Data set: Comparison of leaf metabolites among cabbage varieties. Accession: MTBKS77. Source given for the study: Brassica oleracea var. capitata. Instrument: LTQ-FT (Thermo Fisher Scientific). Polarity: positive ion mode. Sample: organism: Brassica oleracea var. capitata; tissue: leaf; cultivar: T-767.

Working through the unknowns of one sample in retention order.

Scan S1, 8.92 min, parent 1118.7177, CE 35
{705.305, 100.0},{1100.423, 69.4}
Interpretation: Ion formula probably C60H96N9O11+. This ion alone may not settle the call. (p = 0.62)

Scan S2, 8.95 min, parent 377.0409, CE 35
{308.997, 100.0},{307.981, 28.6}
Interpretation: Likely inorganic or metal-containing ion. A better scan would help confirm this. (p = 0.78)

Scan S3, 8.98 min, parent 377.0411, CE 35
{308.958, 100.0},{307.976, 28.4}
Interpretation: Likely inorganic or metal-containing ion. A better scan would help confirm this. (p = 0.78)

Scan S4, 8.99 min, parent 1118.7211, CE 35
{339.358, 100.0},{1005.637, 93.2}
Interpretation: Ion formula probably C60H96N9O11+. This ion alone may not settle the call. (p = 0.59)

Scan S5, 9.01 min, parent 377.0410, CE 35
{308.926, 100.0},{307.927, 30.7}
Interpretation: Likely inorganic or metal-containing ion. (p = 0.80)

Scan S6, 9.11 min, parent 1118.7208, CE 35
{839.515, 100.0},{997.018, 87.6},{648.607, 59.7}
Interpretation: Tentatively Aureobasidin A, CCC(C)C1NC(=O)C2CCCN2C(=O)C(Cc2ccccc2)N(C)C(=O)C(Cc2ccccc2)NC(=O)C(C(C)C)N(C)C(=O)C(C(C)CC)OC(=O)C(C(C)(C)O)N(C)C(=O)C(CC(C)C)NC(=O)C(C(C)C)N(C)C1=O or a related isomer (C60H92N8O11, [M+NH4]+). This ion alone may not settle the call. (p = 0.51)

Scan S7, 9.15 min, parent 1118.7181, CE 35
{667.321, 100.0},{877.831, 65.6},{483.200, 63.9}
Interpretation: Tentatively Aureobasidin A, CCC(C)C1NC(=O)C2CCCN2C(=O)C(Cc2ccccc2)N(C)C(=O)C(Cc2ccccc2)NC(=O)C(C(C)C)N(C)C(=O)C(C(C)CC)OC(=O)C(C(C)(C)O)N(C)C(=O)C(CC(C)C)NC(=O)C(C(C)C)N(C)C1=O or a related isomer (C60H92N8O11, [M+NH4]+). This ion alone may not settle the call. (p = 0.51)

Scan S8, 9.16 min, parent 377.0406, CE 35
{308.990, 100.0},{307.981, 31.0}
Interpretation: Likely inorganic or metal-containing ion. A better scan would help confirm this. (p = 0.78)

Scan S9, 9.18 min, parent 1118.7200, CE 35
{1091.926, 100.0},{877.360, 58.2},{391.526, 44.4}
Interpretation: Ion formula probably C60H96N9O11+. This ion alone may not settle the call. Much of the strong signal is not assigned to this ion.

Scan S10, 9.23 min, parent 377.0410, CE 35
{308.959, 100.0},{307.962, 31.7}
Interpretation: Likely inorganic or metal-containing ion. A better scan would help confirm this. (p = 0.78)

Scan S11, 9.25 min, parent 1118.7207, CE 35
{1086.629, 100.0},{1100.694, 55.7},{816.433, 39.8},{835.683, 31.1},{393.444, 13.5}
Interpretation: Ion formula probably C60H96N9O11+. This ion alone may not settle the call. (p = 0.85)

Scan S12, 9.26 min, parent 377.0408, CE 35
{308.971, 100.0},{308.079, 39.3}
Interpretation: Likely inorganic or metal-containing ion. A better scan would help confirm this. (p = 0.78)

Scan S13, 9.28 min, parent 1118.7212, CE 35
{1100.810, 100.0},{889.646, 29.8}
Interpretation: Ion formula probably C60H96N9O11+. This ion alone may not settle the call. Much of the strong signal is not assigned to this ion.

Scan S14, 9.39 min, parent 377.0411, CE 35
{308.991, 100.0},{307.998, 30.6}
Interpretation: Likely inorganic or metal-containing ion. A better scan would help confirm this. (p = 0.78)

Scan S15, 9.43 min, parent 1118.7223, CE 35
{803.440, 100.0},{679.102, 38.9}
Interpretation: Tentatively Aureobasidin A, CCC(C)C1NC(=O)C2CCCN2C(=O)C(Cc2ccccc2)N(C)C(=O)C(Cc2ccccc2)NC(=O)C(C(C)C)N(C)C(=O)C(C(C)CC)OC(=O)C(C(C)(C)O)N(C)C(=O)C(CC(C)C)NC(=O)C(C(C)C)N(C)C1=O or a related isomer (C60H92N8O11, [M+NH4]+). This ion alone may not settle the call. (p = 0.52)

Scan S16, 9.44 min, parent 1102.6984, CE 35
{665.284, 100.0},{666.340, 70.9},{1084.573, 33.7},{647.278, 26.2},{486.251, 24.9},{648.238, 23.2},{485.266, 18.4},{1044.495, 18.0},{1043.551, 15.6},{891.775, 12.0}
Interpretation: Tentatively Aureobasidin A, CCC(C)C1NC(=O)C2CCCN2C(=O)C(Cc2ccccc2)N(C)C(=O)C(Cc2ccccc2)NC(=O)C(C(C)C)N(C)C(=O)C(C(C)CC)OC(=O)C(C(C)(C)O)N(C)C(=O)C(CC(C)C)NC(=O)C(C(C)C)N(C)C1=O or a related isomer (C60H92N8O11, [M+H]+). Class: Peptidomimetics. What was isolated is the M+1 isotope of that ion. (p = 0.52)

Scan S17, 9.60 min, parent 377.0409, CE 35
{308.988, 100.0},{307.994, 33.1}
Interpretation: Likely inorganic or metal-containing ion. A better scan would help confirm this. (p = 0.78)

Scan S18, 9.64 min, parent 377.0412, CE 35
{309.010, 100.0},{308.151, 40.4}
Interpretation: Likely inorganic or metal-containing ion. A better scan would help confirm this. (p = 0.78)

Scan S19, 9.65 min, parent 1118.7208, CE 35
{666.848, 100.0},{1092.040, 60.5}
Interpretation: Ion formula probably C60H96N9O11+. This ion alone may not settle the call. Much of the strong signal is not assigned to this ion.

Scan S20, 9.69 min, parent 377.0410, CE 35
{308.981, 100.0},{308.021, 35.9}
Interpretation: Likely inorganic or metal-containing ion. A better scan would help confirm this. (p = 0.78)

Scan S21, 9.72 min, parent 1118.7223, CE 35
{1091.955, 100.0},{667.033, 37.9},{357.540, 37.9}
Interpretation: Ion formula C60H96N9O11+; adduct and structure open. This ion alone may not settle the call. Much of the strong signal is not assigned to this ion.

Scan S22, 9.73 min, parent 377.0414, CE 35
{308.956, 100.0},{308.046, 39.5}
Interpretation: Likely inorganic or metal-containing ion. A better scan would help confirm this. (p = 0.78)

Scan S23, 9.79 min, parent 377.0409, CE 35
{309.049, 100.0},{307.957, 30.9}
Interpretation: Likely inorganic or metal-containing ion. A better scan would help confirm this. (p = 0.78)

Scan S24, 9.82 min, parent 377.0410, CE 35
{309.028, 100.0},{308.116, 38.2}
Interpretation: Likely inorganic or metal-containing ion. A better scan would help confirm this. (p = 0.78)

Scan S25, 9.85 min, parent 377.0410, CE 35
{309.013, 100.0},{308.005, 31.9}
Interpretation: Likely inorganic or metal-containing ion. A better scan would help confirm this. (p = 0.78)

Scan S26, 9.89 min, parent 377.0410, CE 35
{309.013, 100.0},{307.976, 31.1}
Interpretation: Likely inorganic or metal-containing ion. A better scan would help confirm this. (p = 0.78)

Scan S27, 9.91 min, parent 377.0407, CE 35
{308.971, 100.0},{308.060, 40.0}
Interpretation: Likely inorganic or metal-containing ion. A better scan would help confirm this. (p = 0.78)

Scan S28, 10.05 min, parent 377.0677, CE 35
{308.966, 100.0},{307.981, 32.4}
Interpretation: Likely inorganic or metal-containing ion. A better scan would help confirm this. (p = 0.78) The spectrum may be mixed.

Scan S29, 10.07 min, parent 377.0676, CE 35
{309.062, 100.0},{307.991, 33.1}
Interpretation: Likely inorganic or metal-containing ion. A better scan would help confirm this. (p = 0.78)

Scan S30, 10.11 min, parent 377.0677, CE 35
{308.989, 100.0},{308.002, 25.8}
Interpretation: Likely inorganic or metal-containing ion. A better scan would help confirm this. (p = 0.78) The spectrum may be mixed.
